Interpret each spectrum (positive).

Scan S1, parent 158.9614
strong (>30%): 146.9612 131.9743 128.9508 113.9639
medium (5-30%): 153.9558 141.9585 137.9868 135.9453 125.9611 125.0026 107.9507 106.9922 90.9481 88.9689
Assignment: Reads as inorganic or metal-containing ion. Estimated probability 0.80. RT 8.6 min.

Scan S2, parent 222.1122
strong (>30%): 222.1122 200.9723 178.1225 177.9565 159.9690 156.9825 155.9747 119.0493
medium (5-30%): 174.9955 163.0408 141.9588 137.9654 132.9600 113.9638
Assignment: Composition C12H16NO3+; not identified further. A better scan would help confirm this. Some main peaks are unassigned, so the spectrum may be mixed. RT 8.6 min.

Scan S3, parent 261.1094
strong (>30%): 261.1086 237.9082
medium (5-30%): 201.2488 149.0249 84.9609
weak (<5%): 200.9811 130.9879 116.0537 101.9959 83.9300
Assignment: Reads as inorganic or metal-containing ion. A better scan would help confirm this. Estimated probability 0.78. RT 8.6 min.

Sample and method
Listed for the study as a whole: Homo sapiens, environmental samples
Acquired on: Orbitrap (Q-Exactive)
Preparation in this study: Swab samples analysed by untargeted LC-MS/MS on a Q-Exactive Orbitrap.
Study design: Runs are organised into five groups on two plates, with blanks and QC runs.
This injection: material: swab
Repository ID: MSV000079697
